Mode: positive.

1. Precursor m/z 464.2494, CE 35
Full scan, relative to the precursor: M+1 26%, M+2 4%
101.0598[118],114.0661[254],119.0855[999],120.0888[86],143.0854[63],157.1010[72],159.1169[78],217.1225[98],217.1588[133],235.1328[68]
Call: Fragments with one fitting formula: 159.1169 C12H15+, 157.1010 C12H13+, 143.0854 C11H11+, 119.0855 C9H11+, 114.0661 C4H8N3O+, 101.0598 C5H9O2+. RT 6.2 min.

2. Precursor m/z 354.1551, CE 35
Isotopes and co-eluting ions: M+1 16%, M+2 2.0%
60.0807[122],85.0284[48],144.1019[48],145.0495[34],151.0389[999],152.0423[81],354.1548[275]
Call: Likely formula C17H23NO7 ([M+H]+, ion C17H24NO7+). RT 5.0 min.
Fragment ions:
354.1548 C17H24NO7+ precursor
151.0389 C8H7O3+
144.1019 C7H14NO2+
85.0284 C4H5O2+
60.0807 C3H10N+
Structure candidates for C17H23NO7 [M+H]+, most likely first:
COc1cc(C(=O)CC(=O)OC(CC(=O)[O-])C[N+](C)(C)C)ccc1O (in silico) (19%)
not listed (81%)

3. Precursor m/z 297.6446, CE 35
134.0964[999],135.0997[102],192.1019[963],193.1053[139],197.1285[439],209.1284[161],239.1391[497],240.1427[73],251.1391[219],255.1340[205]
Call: Unassigned. RT 6.2 min.

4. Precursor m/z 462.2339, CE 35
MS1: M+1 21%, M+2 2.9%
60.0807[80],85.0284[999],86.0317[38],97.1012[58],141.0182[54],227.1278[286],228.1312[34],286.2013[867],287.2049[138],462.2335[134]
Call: Likely formula C21H35NO10 ([M+H]+, ion C21H36NO10+). RT 6.5 min.
Fragment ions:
462.2335 C21H36NO10+ precursor
286.2013 C15H28NO4+ loss of C6H8O6
227.1278 C12H19O4+
141.0182 C6H5O4+
97.1012 C7H13+
85.0284 C4H5O2+
60.0807 C3H10N+

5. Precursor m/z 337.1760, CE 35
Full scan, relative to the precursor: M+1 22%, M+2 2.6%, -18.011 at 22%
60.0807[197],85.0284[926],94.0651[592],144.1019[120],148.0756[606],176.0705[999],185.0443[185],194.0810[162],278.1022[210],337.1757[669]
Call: Likely formula C17H24N2O5 ([M+H]+, ion C17H25N2O5+). This scan alone may not settle the call. RT 6.0 min.
Fragment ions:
337.1757 C17H25N2O5+ precursor
278.1022 C14H16NO5+ loss of C3H9N
194.0810 C10H12NO3+ loss of C7H13NO2
185.0443 C8H9O5+ loss of C9H16N2
176.0705 C10H10NO2+ loss of C7H15NO3
148.0756 C9H10NO+ loss of C8H15NO4
144.1019 C7H14NO2+ loss of C10H11NO3
94.0651 C6H8N+
85.0284 C4H5O2+
60.0807 C3H10N+
Structure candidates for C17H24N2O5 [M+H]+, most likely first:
C[N+](C)(C)CC(CC(=O)[O-])OC(=O)CCC(=O)Nc1ccccc1 (in silico) (13%)
not listed (87%)

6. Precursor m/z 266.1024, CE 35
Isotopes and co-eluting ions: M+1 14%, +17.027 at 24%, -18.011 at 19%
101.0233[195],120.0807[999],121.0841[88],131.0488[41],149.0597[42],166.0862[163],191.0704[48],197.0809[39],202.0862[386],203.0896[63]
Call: Likely N-succinyl-phenylalanine, O=C(O)CCC(=O)NC(Cc1ccccc1)C(=O)O (C13H15NO5, [M+H]+). RT 6.4 min.
Fragment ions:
202.0862 C12H12NO2+ loss of CH2O2 + H2O
191.0704 C11H11O3+ loss of C2H5NO2
166.0862 C9H12NO2+ (*NC(Cc1ccccc1)C(=O)O)
149.0597 C9H9O2+ (*C(Cc1ccccc1)C(=O)O)
131.0488 C9H7O+ loss of C4H9NO4
120.0807 C8H10N+ phenylalanine immonium
101.0233 C4H5O3+ (*C(=O)CCC(=O)O)
Structure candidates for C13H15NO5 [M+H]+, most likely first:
N-succinyl-phenylalanine, O=C(O)CCC(=O)NC(Cc1ccccc1)C(=O)O (73%)
not listed (27%)

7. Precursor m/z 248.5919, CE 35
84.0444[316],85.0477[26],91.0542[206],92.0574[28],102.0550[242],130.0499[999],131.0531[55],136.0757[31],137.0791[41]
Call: Not annotated. RT 5.2 min.

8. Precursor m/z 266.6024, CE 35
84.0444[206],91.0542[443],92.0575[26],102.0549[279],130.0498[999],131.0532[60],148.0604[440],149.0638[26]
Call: No confident match or formula. RT 5.9 min.

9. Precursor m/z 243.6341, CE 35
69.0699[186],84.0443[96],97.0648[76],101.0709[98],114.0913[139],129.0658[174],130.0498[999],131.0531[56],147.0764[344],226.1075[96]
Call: No annotation. RT 5.1 min.

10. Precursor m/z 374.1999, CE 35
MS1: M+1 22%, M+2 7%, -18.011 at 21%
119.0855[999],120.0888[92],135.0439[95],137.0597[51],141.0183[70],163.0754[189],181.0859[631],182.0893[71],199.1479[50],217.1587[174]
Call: Ranked ion formulas (unconfirmed): C18H32NO5S+ (score 0.64, explains 85%). The first would be C18H31NO5S as [M+H]+. Under C18H32NO5S+: assigned ions: 217.1587 C15H21O+, 199.1479 C15H19+, 181.0859 C10H13O3+, 163.0754 C10H11O2+, 141.0183 C6H5O4+, 137.0597 C8H9O2+, 135.0439 C8H7O2+, 119.0855 C9H11+. RT 5.6 min.

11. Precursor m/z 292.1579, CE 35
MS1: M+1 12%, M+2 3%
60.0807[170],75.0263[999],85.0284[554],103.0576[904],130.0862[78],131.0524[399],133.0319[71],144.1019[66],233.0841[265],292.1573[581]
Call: Ion formula probably C13H26NO4S+. RT 5.7 min.
Fragment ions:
292.1573 C13H26NO4S+ precursor
233.0841 C10H17O4S+ loss of C3H9N
144.1019 C7H14NO2+ loss of C6H12O2S
133.0319 C5H9O2S+ loss of C8H17NO2
131.0524 C6H11OS+ loss of C7H15NO3
130.0862 C6H12NO2+ loss of C7H14O2S
103.0576 C5H11S+ loss of C8H15NO4
85.0284 C4H5O2+
75.0263 C3H7S+
60.0807 C3H10N+

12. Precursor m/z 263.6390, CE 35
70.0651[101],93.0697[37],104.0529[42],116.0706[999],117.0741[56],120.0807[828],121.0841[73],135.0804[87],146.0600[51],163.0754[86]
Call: No annotation. RT 5.1 min.

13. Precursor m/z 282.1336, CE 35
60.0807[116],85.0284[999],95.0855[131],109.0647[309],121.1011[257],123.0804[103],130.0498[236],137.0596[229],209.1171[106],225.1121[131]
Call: Ion formula probably C14H20NO5+. The spectrum may be mixed. RT 6.4 min.
Fragment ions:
225.1121 C12H17O4+ loss of C2H3NO
209.1171 C12H17O3+ loss of C2H3NO2
137.0596 C8H9O2+ loss of C6H11NO3
130.0498 C5H8NO3+ loss of C9H12O2
123.0804 C8H11O+ loss of C6H9NO4
121.1011 C9H13+ loss of C5H7NO5
109.0647 C7H9O+ loss of C7H11NO4
95.0855 C7H11+ loss of C7H9NO5
85.0284 C4H5O2+ loss of C10H15NO3
60.0807 C3H10N+

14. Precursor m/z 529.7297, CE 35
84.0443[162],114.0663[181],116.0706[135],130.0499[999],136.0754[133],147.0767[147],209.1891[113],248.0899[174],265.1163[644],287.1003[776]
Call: Fragments with one fitting formula: 147.0767 C5H11N2O3+, 136.0754 C8H10NO+, 130.0499 C5H8NO3+, 116.0706 C5H10NO2+, 114.0663 C4H8N3O+, 84.0443 C4H6NO+. Commonly read as 84.0443 (glutamate or glutamine fragment), though other structures fit. RT 5.3 min.

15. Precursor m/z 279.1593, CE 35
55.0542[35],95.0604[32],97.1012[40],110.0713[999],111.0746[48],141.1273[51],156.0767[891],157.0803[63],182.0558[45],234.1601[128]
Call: Fragments with one fitting formula: 141.1273 C9H17O+, 110.0713 C5H8N3+. Commonly read as 110.0713 (histidine immonium), though other structures fit. The spectrum may be mixed. RT 6.1 min.

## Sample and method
Mass spectrometer: Thermo Orbitrap Exploris 480
Study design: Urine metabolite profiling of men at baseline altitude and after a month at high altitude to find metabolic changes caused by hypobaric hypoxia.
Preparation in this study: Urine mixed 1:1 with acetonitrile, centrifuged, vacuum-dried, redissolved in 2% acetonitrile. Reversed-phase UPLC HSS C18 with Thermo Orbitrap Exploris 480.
Run details: run type: pooled QC; material: Urine; chromatography: Reversed phase; ACQUITY UPLC HSS C18 (100 x 2.1mm,1.8um)
Project: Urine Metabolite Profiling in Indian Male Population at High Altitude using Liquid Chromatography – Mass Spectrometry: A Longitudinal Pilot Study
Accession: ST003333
